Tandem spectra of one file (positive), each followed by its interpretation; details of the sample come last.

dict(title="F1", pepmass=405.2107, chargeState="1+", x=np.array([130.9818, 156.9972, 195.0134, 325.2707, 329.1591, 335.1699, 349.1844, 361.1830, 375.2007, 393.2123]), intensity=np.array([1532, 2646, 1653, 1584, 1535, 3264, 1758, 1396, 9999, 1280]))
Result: Neutral losses: CH2O to 375.2007. No confident formula. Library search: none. It comes off at 1300 s.

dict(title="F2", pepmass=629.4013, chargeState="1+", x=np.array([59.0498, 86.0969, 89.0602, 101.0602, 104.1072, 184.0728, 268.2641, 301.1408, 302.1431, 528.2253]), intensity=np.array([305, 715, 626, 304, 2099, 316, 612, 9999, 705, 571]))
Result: Low-mass fragments fit 104.1072 C5H14NO+, 89.0602 C4H9O2+, 86.0969 C5H12N+. Often a marker: 104.1072 (choline); isomers are possible. Ranked ion formulas (unconfirmed): C32H57N2O10+ (score 0.11, explains 87%). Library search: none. It comes off at 1301 s.

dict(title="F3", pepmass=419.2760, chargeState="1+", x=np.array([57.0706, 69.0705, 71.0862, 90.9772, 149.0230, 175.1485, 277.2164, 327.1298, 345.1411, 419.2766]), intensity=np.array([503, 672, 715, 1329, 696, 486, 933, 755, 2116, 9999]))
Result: Low-mass fragments fit 71.0862 C5H11+, 69.0705 C5H9+, 57.0706 C4H9+. No confident formula. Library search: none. It comes off at 1301 s.

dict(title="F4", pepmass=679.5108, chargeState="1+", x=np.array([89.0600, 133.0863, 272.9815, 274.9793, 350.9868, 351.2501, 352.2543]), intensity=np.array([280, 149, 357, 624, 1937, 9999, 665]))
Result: Ion formula probably C38H72NaO8+. It comes off at 1302 s.

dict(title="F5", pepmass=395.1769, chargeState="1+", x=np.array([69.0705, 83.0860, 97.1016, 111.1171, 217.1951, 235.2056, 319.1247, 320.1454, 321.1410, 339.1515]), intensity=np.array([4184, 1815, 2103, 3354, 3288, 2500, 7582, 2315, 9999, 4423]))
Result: Neutral losses: C2H5NO2 to 320.1454. Low-mass fragments fit 111.1171 C8H15+, 97.1016 C7H13+, 83.0860 C6H11+, 69.0705 C5H9+. No confident formula. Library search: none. It comes off at 1304 s.

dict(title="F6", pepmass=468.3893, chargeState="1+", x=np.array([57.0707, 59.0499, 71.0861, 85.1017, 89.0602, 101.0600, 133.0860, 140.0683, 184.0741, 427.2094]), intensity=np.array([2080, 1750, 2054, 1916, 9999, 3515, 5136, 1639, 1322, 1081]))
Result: [M+NH4]+ of C24H50O7; a weak lead is Hexaethylene glycol monododecyl ether, CCCCCCCCCCCCOCCOCCOCCOCCOCCOCCO or something close to it. Class: Organooxygen compounds. Confidence 0.53. It comes off at 1304 s.
Chance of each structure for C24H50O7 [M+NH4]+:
Hexaethylene glycol monododecyl ether, CCCCCCCCCCCCOCCOCCOCCOCCOCCOCCO 0.53
other 0.47
Fragment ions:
101.0600 C5H9O2+
85.1017 C6H13+
71.0861 C5H11+
59.0499 C3H7O+
57.0707 C4H9+

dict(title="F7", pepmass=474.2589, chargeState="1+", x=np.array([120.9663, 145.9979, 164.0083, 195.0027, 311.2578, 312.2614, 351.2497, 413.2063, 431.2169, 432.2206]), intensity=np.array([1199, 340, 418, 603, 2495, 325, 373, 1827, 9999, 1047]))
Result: A weak lead: LPE 16:1, C21H42NO7P, [M+Na]+. Confidence 0.52. It comes off at 1304 s.
Fragment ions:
431.2169 C19H37NaO7P+ (C2H5N lost)
413.2063 C19H35NaO6P+ (C2H7NO lost)
311.2578 C19H35O3+
195.0027 C3H9NaO6P+
164.0083 C2H8NNaO4P+

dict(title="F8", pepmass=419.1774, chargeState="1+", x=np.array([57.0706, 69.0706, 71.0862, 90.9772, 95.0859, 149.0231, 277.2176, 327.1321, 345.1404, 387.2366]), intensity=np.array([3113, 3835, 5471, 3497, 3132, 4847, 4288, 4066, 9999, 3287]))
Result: Low-mass fragments fit 95.0859 C7H11+, 71.0862 C5H11+, 69.0706 C5H9+, 57.0706 C4H9+. No confident formula. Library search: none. It comes off at 1305 s.

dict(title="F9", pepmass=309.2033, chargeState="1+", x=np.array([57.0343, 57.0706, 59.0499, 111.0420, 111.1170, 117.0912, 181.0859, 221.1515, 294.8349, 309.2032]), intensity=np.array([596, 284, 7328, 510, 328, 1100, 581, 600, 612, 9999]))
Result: [M+Na]+ of C16H30O4; best candidate, uncertain: 2,2,4-Trimethyl-1,3-pentadienol diisobutyrate, CC(C)C(=O)OCC(C)(C)C(OC(=O)C(C)C)C(C)C. Confidence 0.52. It comes off at 1305 s.
Chance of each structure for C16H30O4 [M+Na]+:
2,2,4-Trimethyl-1,3-pentadienol diisobutyrate, CC(C)C(=O)OCC(C)(C)C(OC(=O)C(C)C)C(C)C 0.52
other 0.48
Fragment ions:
309.2032 C16H30NaO4+ precursor
221.1515 C12H22NaO2+ (C4H8O2 lost)
117.0912 C6H13O2+
111.1170 C8H15+
111.0420 C4H8NaO2+
59.0499 C3H7O+
57.0343 C3H5O+

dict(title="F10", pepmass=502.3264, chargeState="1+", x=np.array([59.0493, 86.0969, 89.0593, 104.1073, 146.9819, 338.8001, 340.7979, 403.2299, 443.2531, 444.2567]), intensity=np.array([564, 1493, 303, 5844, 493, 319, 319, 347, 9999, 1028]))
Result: C24H50NNaO6P+; most likely C24H50NO6P as [M+Na]+. No structure assigned. Class: Glycerophospholipids. Confidence 0.97. It comes off at 1306 s.
Fragment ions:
443.2531 C21H41NaO6P+ (C3H9N lost)
146.9819 C2H5NaO4P+
104.1073 C5H14NO+
86.0969 C5H12N+
59.0493 C3H7O+

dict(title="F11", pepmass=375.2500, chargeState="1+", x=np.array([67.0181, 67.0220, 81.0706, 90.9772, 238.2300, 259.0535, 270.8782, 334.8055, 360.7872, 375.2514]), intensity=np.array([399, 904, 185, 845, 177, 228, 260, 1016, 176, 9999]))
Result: Ion formula probably C21H36NaO4+. A better scan would help confirm this. It comes off at 1306 s.

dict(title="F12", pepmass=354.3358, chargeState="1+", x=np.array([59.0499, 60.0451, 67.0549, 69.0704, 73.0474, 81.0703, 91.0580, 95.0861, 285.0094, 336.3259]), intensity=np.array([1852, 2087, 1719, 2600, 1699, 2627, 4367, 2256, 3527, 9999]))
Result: A weak lead: SPB 22:2;O2, C22H43NO2, [M+H]+. Confidence 0.54. It comes off at 1307 s.
Fragment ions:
336.3259 C22H42NO+ (H2O lost)
95.0861 C7H11+
81.0703 C6H9+
69.0704 C5H9+
67.0549 C5H7+
60.0451 C2H6NO+
59.0499 C3H7O+

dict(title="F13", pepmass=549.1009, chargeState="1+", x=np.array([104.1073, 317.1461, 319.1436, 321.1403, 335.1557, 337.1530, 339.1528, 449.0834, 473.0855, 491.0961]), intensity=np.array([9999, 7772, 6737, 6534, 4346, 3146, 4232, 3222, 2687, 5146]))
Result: Low-mass fragments fit 104.1073 C5H14NO+. Often a marker: 104.1073 (choline); isomers are possible. No confident formula. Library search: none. It comes off at 1307 s.

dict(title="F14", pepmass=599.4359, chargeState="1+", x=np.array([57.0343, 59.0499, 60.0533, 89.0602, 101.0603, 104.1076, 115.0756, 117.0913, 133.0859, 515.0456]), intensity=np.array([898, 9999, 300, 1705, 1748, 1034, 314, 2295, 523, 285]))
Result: [M+H]+ of C30H62O11; a weak lead is CC(O)COC(C)COC(C)COC(C)COC(C)COCC(C)OCC(C)OCC(C)OCC(C)OCC(C)O or something close to it. Class: Organooxygen compounds. Confidence 0.52. It comes off at 1308 s.
Chance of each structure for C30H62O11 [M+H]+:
PPG (10), CC(O)COC(C)COC(C)COC(C)COC(C)COC(C)COC(C)COC(C)COC(C)COC(C)CO 0.30
CC(O)COC(C)COC(C)COC(C)COC(C)COCC(C)OCC(C)OCC(C)OCC(C)OCC(C)O 0.13
other 0.57
Fragment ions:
133.0859 C6H13O3+
117.0913 C6H13O2+
101.0603 C5H9O2+
89.0602 C4H9O2+
59.0499 C3H7O+
57.0343 C3H5O+

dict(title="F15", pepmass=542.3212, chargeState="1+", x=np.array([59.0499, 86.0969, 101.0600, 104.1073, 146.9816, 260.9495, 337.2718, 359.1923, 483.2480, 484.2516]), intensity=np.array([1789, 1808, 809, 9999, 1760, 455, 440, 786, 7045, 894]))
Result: C26H50NNaO7P+; most likely C26H50NO7P as [M+Na]+. No structure assigned. Class: Glycerophospholipids. Confidence 0.95. It comes off at 1309 s.
Fragment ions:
483.2480 C23H41NaO7P+ (C3H9N lost)
337.2718 C19H38NaO3+
146.9816 C2H5NaO4P+
104.1073 C5H14NO+
101.0600 C5H9O2+
86.0969 C5H12N+
59.0499 C3H7O+

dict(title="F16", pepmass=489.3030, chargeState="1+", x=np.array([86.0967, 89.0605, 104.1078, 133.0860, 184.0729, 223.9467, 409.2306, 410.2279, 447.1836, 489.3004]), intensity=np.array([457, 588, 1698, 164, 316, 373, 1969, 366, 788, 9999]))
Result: Low-mass fragments fit 133.0860 C6H13O3+, 104.1078 C5H14NO+, 89.0605 C4H9O2+, 86.0967 C5H12N+. Often a marker: 104.1078 (choline), 89.0605 (polyethylene glycol unit); isomers are possible. No confident formula. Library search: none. It comes off at 1311 s.

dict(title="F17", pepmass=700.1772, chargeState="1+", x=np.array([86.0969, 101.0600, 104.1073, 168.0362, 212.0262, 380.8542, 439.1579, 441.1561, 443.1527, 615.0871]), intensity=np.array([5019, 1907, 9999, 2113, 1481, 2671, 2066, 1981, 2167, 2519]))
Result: Low-mass fragments fit 104.1073 C5H14NO+, 101.0600 C5H9O2+, 86.0969 C5H12N+. Often a marker: 104.1073 (choline), 86.0969 (leucine or isoleucine immonium); isomers are possible. No confident formula. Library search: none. It comes off at 1314 s.

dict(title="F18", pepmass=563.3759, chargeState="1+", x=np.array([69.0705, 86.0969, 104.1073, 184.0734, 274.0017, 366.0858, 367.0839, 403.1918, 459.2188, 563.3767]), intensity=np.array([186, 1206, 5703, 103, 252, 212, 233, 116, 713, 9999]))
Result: Low-mass fragments fit 104.1073 C5H14NO+, 86.0969 C5H12N+. Often a marker: 104.1073 (choline); isomers are possible. No confident formula. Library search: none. It comes off at 1314 s.

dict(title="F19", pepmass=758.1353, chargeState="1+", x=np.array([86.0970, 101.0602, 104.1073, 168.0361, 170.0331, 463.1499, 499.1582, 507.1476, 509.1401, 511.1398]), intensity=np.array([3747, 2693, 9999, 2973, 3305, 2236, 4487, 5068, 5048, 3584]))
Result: Low-mass fragments fit 104.1073 C5H14NO+, 101.0602 C5H9O2+, 86.0970 C5H12N+. Often a marker: 104.1073 (choline); isomers are possible. No confident formula. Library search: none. It comes off at 1314 s.

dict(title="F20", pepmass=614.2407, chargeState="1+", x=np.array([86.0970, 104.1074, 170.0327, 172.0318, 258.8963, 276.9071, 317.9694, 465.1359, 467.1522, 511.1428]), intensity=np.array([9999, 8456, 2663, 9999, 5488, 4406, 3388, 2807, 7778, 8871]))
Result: Low-mass fragments fit 104.1074 C5H14NO+, 86.0970 C5H12N+. Often a marker: 104.1074 (choline), 86.0970 (leucine or isoleucine immonium); isomers are possible. No confident formula. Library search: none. It comes off at 1315 s.

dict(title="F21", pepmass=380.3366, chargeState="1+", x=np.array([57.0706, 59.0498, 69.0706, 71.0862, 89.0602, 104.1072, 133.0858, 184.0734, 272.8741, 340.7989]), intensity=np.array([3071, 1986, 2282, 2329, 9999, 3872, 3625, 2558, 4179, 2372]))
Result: Ion formula probably C20H46NO5+. Confidence 0.63. It comes off at 1315 s.
Fragment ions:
71.0862 C5H11+
69.0706 C5H9+
59.0498 C3H7O+
57.0706 C4H9+

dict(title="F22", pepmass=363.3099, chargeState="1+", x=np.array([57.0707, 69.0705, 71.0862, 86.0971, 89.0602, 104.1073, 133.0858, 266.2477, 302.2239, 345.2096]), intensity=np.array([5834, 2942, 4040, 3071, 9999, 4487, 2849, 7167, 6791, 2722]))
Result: Low-mass fragments fit 104.1073 C5H14NO+, 89.0602 C4H9O2+, 86.0971 C5H12N+, 71.0862 C5H11+, 69.0705 C5H9+. Often a marker: 104.1073 (choline), 89.0602 (polyethylene glycol unit); isomers are possible. No confident formula. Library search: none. It comes off at 1316 s.

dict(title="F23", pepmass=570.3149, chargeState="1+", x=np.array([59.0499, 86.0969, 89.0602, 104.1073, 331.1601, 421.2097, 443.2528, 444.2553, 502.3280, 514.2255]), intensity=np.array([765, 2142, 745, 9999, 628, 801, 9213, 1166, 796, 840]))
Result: Low-mass fragments fit 104.1073 C5H14NO+, 89.0602 C4H9O2+, 86.0969 C5H12N+, 59.0499 C3H7O+. Often a marker: 104.1073 (choline); isomers are possible. No confident formula. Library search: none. It comes off at 1316 s.

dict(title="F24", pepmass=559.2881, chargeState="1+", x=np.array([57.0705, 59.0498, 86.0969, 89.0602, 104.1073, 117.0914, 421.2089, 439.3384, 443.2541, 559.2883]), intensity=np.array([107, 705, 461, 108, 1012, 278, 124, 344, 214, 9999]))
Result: Low-mass fragments fit 117.0914 C6H13O2+, 104.1073 C5H14NO+, 89.0602 C4H9O2+, 86.0969 C5H12N+, 59.0498 C3H7O+, 57.0705 C4H9+. Often a marker: 104.1073 (choline), 86.0969 (leucine or isoleucine immonium); isomers are possible. No confident formula. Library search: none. It comes off at 1317 s.

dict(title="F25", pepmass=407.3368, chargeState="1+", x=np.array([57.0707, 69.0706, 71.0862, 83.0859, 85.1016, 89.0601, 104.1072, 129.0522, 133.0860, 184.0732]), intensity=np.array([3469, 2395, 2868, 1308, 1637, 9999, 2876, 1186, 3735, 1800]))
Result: [M+H]+ of C22H46O6; probably Laureth-5, CCCCCCCCCCCCOCCOCCOCCOCCOCCO or a near isomer. Confidence 0.77. It comes off at 1318 s.
Fragment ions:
85.1016 C6H13+
83.0859 C6H11+
71.0862 C5H11+
69.0706 C5H9+
57.0707 C4H9+

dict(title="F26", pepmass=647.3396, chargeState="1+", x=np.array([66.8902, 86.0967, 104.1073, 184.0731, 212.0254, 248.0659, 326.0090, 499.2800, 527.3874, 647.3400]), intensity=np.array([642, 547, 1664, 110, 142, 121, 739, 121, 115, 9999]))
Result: Low-mass fragments fit 104.1073 C5H14NO+, 86.0967 C5H12N+. Often a marker: 104.1073 (choline); isomers are possible. No confident formula. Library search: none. It comes off at 1318 s.

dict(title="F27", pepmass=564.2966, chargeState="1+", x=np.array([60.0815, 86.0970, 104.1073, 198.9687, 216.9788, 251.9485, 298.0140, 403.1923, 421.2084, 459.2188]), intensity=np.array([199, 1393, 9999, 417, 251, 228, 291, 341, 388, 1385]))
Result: Low-mass fragments fit 104.1073 C5H14NO+, 86.0970 C5H12N+. Often a marker: 104.1073 (choline); isomers are possible. No confident formula. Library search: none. It comes off at 1319 s.

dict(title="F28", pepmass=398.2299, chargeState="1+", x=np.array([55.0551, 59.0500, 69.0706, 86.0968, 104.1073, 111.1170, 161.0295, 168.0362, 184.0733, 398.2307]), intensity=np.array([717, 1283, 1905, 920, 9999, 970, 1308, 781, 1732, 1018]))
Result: Probably LPC 9:0, C17H36NO7P, as [M+H]+. Confidence 0.84. It comes off at 1319 s.
Fragment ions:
398.2307 C17H37NO7P+ precursor
184.0733 C5H15NO4P+
111.1170 C8H15+
104.1073 C5H14NO+
86.0968 C5H12N+
69.0706 C5H9+
59.0500 C3H7O+
55.0551 C4H7+

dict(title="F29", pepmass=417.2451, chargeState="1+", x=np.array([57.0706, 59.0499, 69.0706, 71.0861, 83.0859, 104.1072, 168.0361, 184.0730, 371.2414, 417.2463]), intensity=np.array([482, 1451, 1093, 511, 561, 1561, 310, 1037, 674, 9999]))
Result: Neutral losses: CH2O2 to 371.2414. Low-mass fragments fit 104.1072 C5H14NO+, 83.0859 C6H11+, 71.0861 C5H11+, 69.0706 C5H9+, 59.0499 C3H7O+, 57.0706 C4H9+. Often a marker: 104.1072 (choline); isomers are possible. No confident formula. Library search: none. It comes off at 1322 s.

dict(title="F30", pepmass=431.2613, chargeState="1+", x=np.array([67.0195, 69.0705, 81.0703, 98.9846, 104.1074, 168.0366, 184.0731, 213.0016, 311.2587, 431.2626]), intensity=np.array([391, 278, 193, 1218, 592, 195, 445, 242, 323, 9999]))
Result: Low-mass fragments fit 104.1074 C5H14NO+, 81.0703 C6H9+, 69.0705 C5H9+. Often a marker: 104.1074 (choline); isomers are possible. No confident formula. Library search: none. It comes off at 1322 s.

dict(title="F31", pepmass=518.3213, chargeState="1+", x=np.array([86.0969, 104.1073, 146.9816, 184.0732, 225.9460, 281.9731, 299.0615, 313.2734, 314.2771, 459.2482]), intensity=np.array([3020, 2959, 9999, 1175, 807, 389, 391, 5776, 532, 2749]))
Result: A weak lead: LPC 16:0, C24H50NO7P, [M+Na]+. Confidence 0.67. It comes off at 1323 s.
Fragment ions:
459.2482 C21H41NaO7P+ (C3H9N lost)
146.9816 C2H5NaO4P+
104.1073 C5H14NO+
86.0969 C5H12N+

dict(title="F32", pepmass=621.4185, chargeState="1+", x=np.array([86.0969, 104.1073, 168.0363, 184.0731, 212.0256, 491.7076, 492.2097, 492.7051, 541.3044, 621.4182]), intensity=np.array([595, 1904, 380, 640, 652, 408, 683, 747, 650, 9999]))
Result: Low-mass fragments fit 104.1073 C5H14NO+, 86.0969 C5H12N+. Often a marker: 104.1073 (choline); isomers are possible. No confident formula. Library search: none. It comes off at 1325 s.

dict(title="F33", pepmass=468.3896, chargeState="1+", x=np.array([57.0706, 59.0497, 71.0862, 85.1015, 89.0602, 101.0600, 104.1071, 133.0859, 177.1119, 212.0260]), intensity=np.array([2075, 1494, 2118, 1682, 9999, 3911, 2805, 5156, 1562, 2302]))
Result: Ion formula probably C24H54NO7+. Class: Organooxygen compounds. Confidence 0.83. It comes off at 1326 s.
Fragment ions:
101.0600 C5H9O2+
85.1015 C6H13+
71.0862 C5H11+
59.0497 C3H7O+
57.0706 C4H9+

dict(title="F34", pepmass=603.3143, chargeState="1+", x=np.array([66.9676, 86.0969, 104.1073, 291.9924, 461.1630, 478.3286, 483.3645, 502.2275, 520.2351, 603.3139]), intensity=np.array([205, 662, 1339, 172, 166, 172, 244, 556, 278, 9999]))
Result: Low-mass fragments fit 104.1073 C5H14NO+, 86.0969 C5H12N+. Often a marker: 104.1073 (choline), 86.0969 (leucine or isoleucine immonium); isomers are possible. No confident formula. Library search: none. It comes off at 1329 s.

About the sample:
Source: Bathymodiolus azoricus
Instrument: Q Exactive
Preparation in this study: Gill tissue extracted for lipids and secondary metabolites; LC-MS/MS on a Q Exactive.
Material: gill tissue
Dataset: Bathymodiolus comp
